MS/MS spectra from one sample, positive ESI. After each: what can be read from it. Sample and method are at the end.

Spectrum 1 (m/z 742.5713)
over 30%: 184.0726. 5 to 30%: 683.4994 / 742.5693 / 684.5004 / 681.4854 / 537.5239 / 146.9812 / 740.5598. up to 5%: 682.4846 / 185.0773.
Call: Probably PC O-34:3, C42H80NO7P, as [M+H]+. Observed at 12.2 min.
Annotated peaks: 537.5239 = C35H69O3+; 683.4994 = C39H72O7P+ (loss of C3H9N); 742.5693 = precursor

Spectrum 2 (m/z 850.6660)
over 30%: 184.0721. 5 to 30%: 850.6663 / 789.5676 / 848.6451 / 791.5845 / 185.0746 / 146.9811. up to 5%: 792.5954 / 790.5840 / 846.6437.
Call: Likely formula C50H92NO7P ([M+H]+, ion C50H93NO7P+). Likely class: Glycerophospholipids. This scan alone may not settle the call. Observed at 12.2 min.

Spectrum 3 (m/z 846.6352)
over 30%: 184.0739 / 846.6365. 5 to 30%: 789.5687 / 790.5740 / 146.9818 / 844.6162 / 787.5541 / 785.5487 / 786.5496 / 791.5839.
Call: Tentative composition C50H89NO7P+. Observed at 12.2 min.

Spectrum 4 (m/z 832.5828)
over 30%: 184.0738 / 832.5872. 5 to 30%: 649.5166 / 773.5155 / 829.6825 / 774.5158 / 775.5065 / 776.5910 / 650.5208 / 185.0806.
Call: Ion formula C48H83NO8P+; adduct and structure open. Observed at 12.2 min.

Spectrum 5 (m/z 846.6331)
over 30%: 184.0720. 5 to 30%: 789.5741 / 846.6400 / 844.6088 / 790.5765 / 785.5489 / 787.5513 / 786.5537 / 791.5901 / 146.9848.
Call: Tentatively the lipid PC O-42:7 (C50H88NO7P, [M+H]+). This scan alone may not settle the call. Observed at 12.3 min.
Annotated peaks: 786.5537 = C47H79O7P+•; 789.5741 = C47H82O7P+ (loss of C3H7N); 791.5901 = C47H84O7P+ (loss of C3H5N); 846.6400 = precursor

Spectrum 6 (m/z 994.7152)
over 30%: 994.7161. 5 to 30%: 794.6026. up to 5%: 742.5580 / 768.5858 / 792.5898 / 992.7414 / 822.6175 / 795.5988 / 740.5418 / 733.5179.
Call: Ion formula C54H101NNaO13+; adduct and structure open. This ion alone may not settle the call. Observed at 12.3 min.
Annotated peaks: 733.5179 = C41H74NaO9+; 740.5418 = C42H76O10+•; 742.5580 = C43H77NNaO7+; 792.5898 = C44H83NNaO9+; 795.5988 = C46H83O10+ (loss of C8H18NNaO3); 994.7161 = precursor

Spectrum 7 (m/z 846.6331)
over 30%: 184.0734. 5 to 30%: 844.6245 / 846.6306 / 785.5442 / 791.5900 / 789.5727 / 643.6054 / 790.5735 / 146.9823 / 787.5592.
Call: Tentative composition C50H89NO7P+. Observed at 12.4 min.
Annotated peaks: 787.5592 = C47H80O7P+ (loss of C3H9N); 789.5727 = C47H82O7P+ (loss of C3H7N); 790.5735 = C46H81NO7P+ (loss of C4H8); 791.5900 = C47H84O7P+ (loss of C3H5N)

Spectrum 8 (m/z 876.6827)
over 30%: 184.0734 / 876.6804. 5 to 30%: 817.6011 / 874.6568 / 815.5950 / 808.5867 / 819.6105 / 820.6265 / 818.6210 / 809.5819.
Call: Probably PC O-44:6, C52H94NO7P, as [M+H]+. Observed at 12.4 min.

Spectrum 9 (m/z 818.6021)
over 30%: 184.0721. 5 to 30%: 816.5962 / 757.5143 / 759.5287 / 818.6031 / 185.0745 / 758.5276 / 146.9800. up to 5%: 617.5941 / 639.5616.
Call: Likely formula C48H84NO7P ([M+H]+, ion C48H85NO7P+). This scan alone may not settle the call. Observed at 12.5 min.
Annotated peaks: 759.5287 = C45H76O7P+ (loss of C3H9N)

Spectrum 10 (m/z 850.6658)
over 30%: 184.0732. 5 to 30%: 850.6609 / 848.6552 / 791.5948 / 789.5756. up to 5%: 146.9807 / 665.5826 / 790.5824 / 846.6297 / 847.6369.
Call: Likely formula C50H92NO7P ([M+H]+, ion C50H93NO7P+). Observed at 12.5 min.
Annotated peaks: 791.5948 = C47H84O7P+ (loss of C3H9N); 850.6609 = precursor

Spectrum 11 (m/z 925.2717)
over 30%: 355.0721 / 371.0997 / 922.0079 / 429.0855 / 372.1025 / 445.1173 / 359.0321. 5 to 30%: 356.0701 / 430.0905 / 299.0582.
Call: Likely siloxane background ion. Observed at 12.5 min.

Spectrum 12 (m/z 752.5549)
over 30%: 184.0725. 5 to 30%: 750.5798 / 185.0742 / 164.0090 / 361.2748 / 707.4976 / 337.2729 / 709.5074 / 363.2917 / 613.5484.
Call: Likely formula C43H78NO7P ([M+H]+, ion C43H79NO7P+). Observed at 12.6 min.
Annotated peaks: 337.2729 = C21H37O3+; 361.2748 = C26H35N+•; 707.4976 = C41H72O7P+ (loss of C2H7N)

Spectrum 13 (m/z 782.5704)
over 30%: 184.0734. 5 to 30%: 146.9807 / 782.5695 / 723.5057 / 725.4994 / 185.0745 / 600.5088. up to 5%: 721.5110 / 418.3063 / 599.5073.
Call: Probably PC 36:4, C44H80NO8P, as [M+H]+. This scan alone may not settle the call. Observed at 12.6 min.
Annotated peaks: 418.3063 = C22H45NO4P+; 721.5110 = C42H74O7P+ (loss of C2H7NO); 782.5695 = precursor

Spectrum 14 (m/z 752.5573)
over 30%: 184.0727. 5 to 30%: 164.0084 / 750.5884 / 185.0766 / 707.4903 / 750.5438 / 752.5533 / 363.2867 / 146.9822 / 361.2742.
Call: Likely formula C43H78NO7P ([M+H]+, ion C43H79NO7P+). Observed at 12.6 min.
Annotated peaks: 363.2867 = C23H39O3+; 752.5533 = precursor

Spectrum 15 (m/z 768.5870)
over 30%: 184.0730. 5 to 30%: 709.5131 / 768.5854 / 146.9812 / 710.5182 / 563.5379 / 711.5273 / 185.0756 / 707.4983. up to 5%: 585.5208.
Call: Tentative composition C44H83NO7P+. This scan alone may not settle the call. Observed at 12.6 min.
Annotated peaks: 563.5379 = C37H71O3+; 709.5131 = C41H74O7P+ (loss of C3H9N); 711.5273 = C41H76O7P+ (loss of C3H7N); 768.5854 = precursor

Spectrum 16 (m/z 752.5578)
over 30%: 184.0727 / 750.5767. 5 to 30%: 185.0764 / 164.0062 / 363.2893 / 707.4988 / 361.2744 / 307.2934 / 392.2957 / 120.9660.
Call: Tentative composition C43H79NO7P+. This scan alone may not settle the call. Observed at 12.6 min.
Annotated peaks: 363.2893 = C23H39O3+; 707.4988 = C41H72O7P+ (loss of C2H7N)

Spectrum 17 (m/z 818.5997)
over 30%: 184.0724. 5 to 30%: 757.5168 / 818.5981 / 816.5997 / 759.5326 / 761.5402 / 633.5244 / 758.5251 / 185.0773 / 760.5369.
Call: Likely formula C48H84NO7P ([M+H]+, ion C48H85NO7P+). This scan alone may not settle the call. Observed at 12.6 min.
Annotated peaks: 759.5326 = C45H76O7P+ (loss of C3H9N); 818.5981 = precursor

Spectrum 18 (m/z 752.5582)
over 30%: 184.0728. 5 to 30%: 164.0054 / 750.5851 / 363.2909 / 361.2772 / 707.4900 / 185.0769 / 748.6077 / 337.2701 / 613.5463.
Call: Tentative composition C43H79NO7P+. Observed at 12.6 min.
Annotated peaks: 363.2909 = C26H37N+•

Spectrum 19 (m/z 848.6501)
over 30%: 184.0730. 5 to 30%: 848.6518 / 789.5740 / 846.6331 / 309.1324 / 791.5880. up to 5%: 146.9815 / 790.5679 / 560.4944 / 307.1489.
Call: Tentative composition C48H92NNaO7P+. Likely class: Glycerophospholipids. This scan alone may not settle the call. Observed at 12.7 min.
Annotated peaks: 146.9815 = C2H5NaO4P+; 789.5740 = C45H83NaO7P+ (loss of C3H9N); 790.5679 = C44H82NNaO7P+ (loss of C4H10); 791.5880 = C45H85NaO7P+ (loss of C3H7N); 848.6518 = precursor

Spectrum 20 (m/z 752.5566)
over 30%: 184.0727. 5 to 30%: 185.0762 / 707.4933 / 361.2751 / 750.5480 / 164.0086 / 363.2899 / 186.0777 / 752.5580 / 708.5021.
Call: Tentative composition C43H79NO7P+. Likely class: Glycerophospholipids. This scan alone may not settle the call. Observed at 12.7 min.
Annotated peaks: 361.2751 = C26H35N+•; 752.5580 = precursor

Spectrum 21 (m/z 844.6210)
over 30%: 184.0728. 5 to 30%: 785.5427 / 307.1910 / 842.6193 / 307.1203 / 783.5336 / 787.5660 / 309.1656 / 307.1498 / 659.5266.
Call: Tentatively the lipid PC 42:6 (C50H88NO8P, [M+H-H2O]+). Observed at 12.7 min.
Annotated peaks: 307.1203 = C19H17NO3+•; 659.5266 = C44H69NO3+•; 785.5427 = C47H78O7P+ (loss of C3H9N)

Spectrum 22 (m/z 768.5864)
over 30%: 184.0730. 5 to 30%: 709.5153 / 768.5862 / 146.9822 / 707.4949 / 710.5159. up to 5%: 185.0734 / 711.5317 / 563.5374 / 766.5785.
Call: Likely formula C44H82NO7P ([M+H]+, ion C44H83NO7P+). This scan alone may not settle the call. Observed at 12.7 min.
Annotated peaks: 709.5153 = C41H74O7P+ (loss of C3H9N); 768.5862 = precursor

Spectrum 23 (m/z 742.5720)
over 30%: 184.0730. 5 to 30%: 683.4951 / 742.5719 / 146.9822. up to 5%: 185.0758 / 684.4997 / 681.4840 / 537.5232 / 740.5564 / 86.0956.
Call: Probably PC O-34:3, C42H80NO7P, as [M+H]+. Observed at 12.7 min.
Annotated peaks: 683.4951 = C39H72O7P+ (loss of C3H9N); 742.5719 = precursor

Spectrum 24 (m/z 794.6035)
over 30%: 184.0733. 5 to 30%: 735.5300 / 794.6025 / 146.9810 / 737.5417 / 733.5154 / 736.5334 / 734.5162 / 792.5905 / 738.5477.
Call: Likely formula C46H84NO7P ([M+H]+, ion C46H85NO7P+). This scan alone may not settle the call. Observed at 12.7 min.
Annotated peaks: 735.5300 = C43H76O7P+ (loss of C3H9N); 737.5417 = C43H78O7P+ (loss of C3H7N); 794.6025 = precursor

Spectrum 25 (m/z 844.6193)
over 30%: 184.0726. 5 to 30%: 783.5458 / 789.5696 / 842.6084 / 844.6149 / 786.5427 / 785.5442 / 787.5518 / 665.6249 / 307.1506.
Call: Tentative composition C50H87NO7P+. Observed at 12.8 min.
Annotated peaks: 785.5442 = C47H78O7P+ (loss of C3H9N); 786.5427 = C46H77NO7P+ (loss of C4H10); 787.5518 = C46H78NO7P+•

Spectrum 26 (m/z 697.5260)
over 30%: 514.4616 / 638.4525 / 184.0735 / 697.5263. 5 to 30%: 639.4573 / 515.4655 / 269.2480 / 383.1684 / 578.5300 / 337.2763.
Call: Tentatively the lipid SM 34:4;O2 (C39H73N2O6P, [M+H]+). Observed at 12.8 min.
Annotated peaks: 514.4616 = C34H60NO2+ (loss of C5H14NO4P); 638.4525 = C36H65NO6P+ (loss of C3H9N); 697.5263 = precursor

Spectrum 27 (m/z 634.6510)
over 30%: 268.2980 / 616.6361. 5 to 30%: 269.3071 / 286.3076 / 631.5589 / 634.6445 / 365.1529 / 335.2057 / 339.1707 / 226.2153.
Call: Ion formula C42H84NO2+; adduct and structure open. This scan alone may not settle the call. Observed at 12.8 min.
Annotated peaks: 226.2153 = C14H28NO+; 268.2980 = C18H38N+; 616.6361 = C42H82NO+ (loss of H2O); 634.6445 = precursor

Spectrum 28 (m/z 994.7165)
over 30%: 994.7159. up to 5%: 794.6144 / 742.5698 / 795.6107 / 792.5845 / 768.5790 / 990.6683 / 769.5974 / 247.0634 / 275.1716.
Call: Probably Hex2Cer 42:2;O2, C54H101NO13, as [M+Na]+. This ion alone may not settle the call. Observed at 12.8 min.
Annotated peaks: 742.5698 = C44H79NaO7+•; 768.5790 = C40H82NO12+; 769.5974 = C41H85O12+; 794.6144 = C46H84NO9+; 994.7159 = precursor

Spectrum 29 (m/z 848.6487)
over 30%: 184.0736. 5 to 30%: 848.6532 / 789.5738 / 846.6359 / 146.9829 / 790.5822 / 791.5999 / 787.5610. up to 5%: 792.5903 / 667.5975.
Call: Tentative composition C50H91NO7P+. This scan alone may not settle the call. Observed at 12.8 min.

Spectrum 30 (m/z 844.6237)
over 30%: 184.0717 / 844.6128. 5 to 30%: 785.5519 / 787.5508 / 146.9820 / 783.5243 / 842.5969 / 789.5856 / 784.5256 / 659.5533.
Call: Tentative composition C50H87NO7P+. This scan alone may not settle the call. Observed at 12.8 min.
Annotated peaks: 787.5508 = C46H78NO7P+•; 844.6128 = precursor

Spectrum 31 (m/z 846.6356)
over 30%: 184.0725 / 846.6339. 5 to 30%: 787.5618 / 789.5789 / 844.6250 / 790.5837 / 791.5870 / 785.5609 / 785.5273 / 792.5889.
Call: Probably PC O-42:7, C50H88NO7P, as [M+H]+. Observed at 12.9 min.
Annotated peaks: 787.5618 = C47H80O7P+ (loss of C3H9N); 792.5889 = C46H83NO7P+ (loss of C4H6); 846.6339 = precursor

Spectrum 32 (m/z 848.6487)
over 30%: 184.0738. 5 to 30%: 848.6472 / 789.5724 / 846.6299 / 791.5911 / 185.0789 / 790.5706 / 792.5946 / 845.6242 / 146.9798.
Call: Tentative composition C50H91NO7P+. This scan alone may not settle the call. Observed at 12.9 min.

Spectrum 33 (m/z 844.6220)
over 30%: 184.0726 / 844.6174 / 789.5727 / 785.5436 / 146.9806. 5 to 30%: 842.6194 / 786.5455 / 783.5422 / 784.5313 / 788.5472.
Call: Tentative composition C50H87NO7P+. This scan alone may not settle the call. Observed at 12.9 min.

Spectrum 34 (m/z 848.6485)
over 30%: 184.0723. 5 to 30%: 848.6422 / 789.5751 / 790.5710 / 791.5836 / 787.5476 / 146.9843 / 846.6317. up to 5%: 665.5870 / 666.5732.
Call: Tentatively the lipid PC O-42:6 (C50H90NO7P, [M+H]+). This scan alone may not settle the call. Observed at 12.9 min.
Annotated peaks: 146.9843 = C4H4O4P+; 789.5751 = C47H82O7P+ (loss of C3H9N); 790.5710 = C46H81NO7P+ (loss of C4H10); 848.6422 = precursor

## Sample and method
Organism or sample type: Homo sapiens
Instrument: maXis
Study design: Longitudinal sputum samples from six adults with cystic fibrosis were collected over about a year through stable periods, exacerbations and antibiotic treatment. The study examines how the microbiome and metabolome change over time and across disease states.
Extract: ethyl acetate and methanol
Clinical group: cystic fibrosis
Material: sputum
Method: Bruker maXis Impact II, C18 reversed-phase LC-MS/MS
Data set: Longitudinal CF Sputum Samples
